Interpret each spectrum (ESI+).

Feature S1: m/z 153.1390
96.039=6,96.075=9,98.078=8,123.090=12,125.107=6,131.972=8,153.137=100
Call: Best ion formula, uncertain: C9H17N2+. It comes off at 438 s.

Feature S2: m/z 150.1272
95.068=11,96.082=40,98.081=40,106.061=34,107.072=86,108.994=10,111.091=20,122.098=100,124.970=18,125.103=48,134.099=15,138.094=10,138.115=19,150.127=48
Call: Composition C10H16N+; not identified further. A better scan would help confirm this. It comes off at 649 s.

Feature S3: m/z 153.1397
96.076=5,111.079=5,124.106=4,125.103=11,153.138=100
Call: Best ion formula, uncertain: C9H17N2+. It comes off at 415 s.

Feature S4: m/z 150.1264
96.071=46,98.082=67,106.065=28 [C7H8N+ (C3H8 lost)],107.030=22,107.074=99,109.073=30,116.054=22,121.088=21,122.098=100 [C8H12N+ (C2H4 lost)],124.966=19,125.112=38,150.128=81 [precursor]
Call: Composition C10H16N+; not identified further. A better scan would help confirm this. Confidence 0.93. It comes off at 586 s.

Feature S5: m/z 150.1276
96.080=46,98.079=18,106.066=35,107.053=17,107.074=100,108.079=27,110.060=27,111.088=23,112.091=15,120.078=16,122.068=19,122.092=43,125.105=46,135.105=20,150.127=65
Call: Composition C10H16N+; not identified further. It comes off at 597 s.

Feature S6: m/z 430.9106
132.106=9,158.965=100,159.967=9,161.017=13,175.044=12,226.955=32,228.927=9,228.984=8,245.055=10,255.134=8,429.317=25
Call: Reads as inorganic or metal-containing ion. Confidence 0.80. It comes off at 701 s.

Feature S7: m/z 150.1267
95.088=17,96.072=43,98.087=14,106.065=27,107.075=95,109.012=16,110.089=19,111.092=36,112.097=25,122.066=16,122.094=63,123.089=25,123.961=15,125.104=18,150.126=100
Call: Best ion formula, uncertain: C10H16N+. Some main peaks are unassigned, so the spectrum may be mixed. It comes off at 617 s.

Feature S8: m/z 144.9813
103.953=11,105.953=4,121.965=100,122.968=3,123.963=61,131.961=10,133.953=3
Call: Reads as inorganic or metal-containing ion. Confidence 0.80. It comes off at 560 s.

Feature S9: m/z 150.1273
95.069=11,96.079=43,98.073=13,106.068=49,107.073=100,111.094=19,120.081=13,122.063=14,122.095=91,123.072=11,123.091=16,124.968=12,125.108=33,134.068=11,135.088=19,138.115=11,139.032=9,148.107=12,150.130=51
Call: By mass alone: 120.081 C8H10N+. It comes off at 705 s.

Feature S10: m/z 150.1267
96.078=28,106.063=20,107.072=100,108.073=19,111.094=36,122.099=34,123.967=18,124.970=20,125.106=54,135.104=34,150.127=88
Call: Best ion formula, uncertain: C10H16N+. A better scan would help confirm this. Some main peaks are unassigned, so the spectrum may be mixed. It comes off at 633 s.

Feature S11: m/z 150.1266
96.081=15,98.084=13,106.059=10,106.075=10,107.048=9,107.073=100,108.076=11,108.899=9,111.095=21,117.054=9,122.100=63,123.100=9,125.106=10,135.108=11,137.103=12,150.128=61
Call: Composition C10H16N+; not identified further. A better scan would help confirm this. It comes off at 682 s.

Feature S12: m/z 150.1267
96.084=28,98.083=9,107.044=15,107.073=100,110.083=7,111.094=16,120.052=7,122.095=78 [C8H12N+ (C2H4 lost)],123.102=13,125.106=47,134.076=8,134.106=9,135.104=9,137.115=8,150.128=69 [precursor]
Call: Composition C10H16N+; not identified further. A better scan would help confirm this. Confidence 0.98. It comes off at 713 s.
Chance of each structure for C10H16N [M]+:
- 1,2-diethyl-5-methylpyridin-1-ium, CCc1ccc(C)c[n+]1CC: 0.06
- 1,5-diethyl-2-methylpyridin-1-ium, CCc1ccc(C)[n+](CC)c1: 0.04
- 1,3-diethyl-5-methylpyridin-1-ium, CCc1cc(C)c[n+](CC)c1: 0.03
- none of these: 0.87

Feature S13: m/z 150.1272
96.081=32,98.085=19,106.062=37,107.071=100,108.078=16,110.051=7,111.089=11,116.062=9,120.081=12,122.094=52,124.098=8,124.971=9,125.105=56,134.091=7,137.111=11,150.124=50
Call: Composition C10H16N+; not identified further. A better scan would help confirm this. Some main peaks are unassigned, so the spectrum may be mixed. It comes off at 714 s.

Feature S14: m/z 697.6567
140.905=4,150.934=5,205.965=4,206.899=7,218.903=8,226.955=6,232.909=5,267.988=4,283.267=5,310.932=5,311.236=6,311.291=100 [C20H39O2+],312.294=23,313.318=5 [C19H41N2O+],327.227=4,339.328=5 [C22H43O2+],360.187=4,360.321=30 [C22H43NNaO+],373.230=5,393.307=9,587.418=5
Call: Composition C44H86N2NaO2+; not identified further. A better scan would help confirm this. Confidence 0.97. It comes off at 504 s.

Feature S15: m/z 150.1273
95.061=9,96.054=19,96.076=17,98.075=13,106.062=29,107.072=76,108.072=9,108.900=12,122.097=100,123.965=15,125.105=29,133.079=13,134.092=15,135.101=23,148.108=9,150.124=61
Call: Candidate ion formulas, none certain: C10H16N+ (27% of fragment height). Precursor loses C2H4 to 122.097. By mass alone: 122.097 C8H12N+. It comes off at 675 s.

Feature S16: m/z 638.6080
107.961=5,121.100=5 [C9H13+],132.982=10,135.003=7,158.961=7,162.045=6,163.984=5,190.923=12,196.865=8,200.955=17,226.949=5,250.904=5,283.262=100 [C18H35O2+],284.252=18,301.135=7,309.264=6,311.204=5,311.292=57 [C20H39O2+],312.305=9,354.340=6,437.886=5,636.559=6
Call: Best ion formula, uncertain: C40H80NO4+. Confidence 0.88. It comes off at 537 s.

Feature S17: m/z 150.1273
96.079=26 [C6H10N+ (C4H6 lost)],97.076=4,98.079=7,106.063=21,107.073=100,108.075=13,110.066=5,111.094=9,120.077=21,121.077=7,121.094=5,122.057=5,122.074=8,122.098=79 [C8H12N+ (C2H4 lost)],123.092=10,123.963=6,125.105=30,132.074=6,133.083=5,134.093=9,135.102=24,150.128=57 [precursor]
Call: Composition C10H16N+; not identified further. A better scan would help confirm this. Confidence 0.98. It comes off at 733 s.

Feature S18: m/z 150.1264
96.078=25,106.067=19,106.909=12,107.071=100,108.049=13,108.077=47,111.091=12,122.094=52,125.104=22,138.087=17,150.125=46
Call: Composition C10H16N+; not identified further. A better scan would help confirm this. Some main peaks are unassigned, so the spectrum may be mixed. It comes off at 618 s.

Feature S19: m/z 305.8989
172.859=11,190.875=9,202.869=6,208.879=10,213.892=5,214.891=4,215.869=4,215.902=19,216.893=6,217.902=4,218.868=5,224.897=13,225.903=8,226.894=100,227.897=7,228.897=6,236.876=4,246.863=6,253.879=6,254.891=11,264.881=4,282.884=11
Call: Reads as inorganic or metal-containing ion. Confidence 0.80. It comes off at 739 s.

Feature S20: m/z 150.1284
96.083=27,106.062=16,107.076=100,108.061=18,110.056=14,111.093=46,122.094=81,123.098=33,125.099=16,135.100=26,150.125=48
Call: Composition C10H16N+; not identified further. A better scan would help confirm this. Some main peaks are unassigned, so the spectrum may be mixed. It comes off at 593 s.

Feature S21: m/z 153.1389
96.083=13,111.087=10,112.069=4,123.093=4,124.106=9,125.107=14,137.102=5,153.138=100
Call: Composition C9H17N2+; not identified further. A better scan would help confirm this. It comes off at 420 s.

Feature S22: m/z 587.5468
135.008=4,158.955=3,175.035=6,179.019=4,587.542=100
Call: Reads as inorganic or metal-containing ion. A better scan would help confirm this. Confidence 0.78. It comes off at 635 s.

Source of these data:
Source given for the study: animalia
MS platform: maXis
Preparation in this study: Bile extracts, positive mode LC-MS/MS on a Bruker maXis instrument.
Sample metadata: material: feces; method: positive mode LC-MS/MS, maXis
Dataset: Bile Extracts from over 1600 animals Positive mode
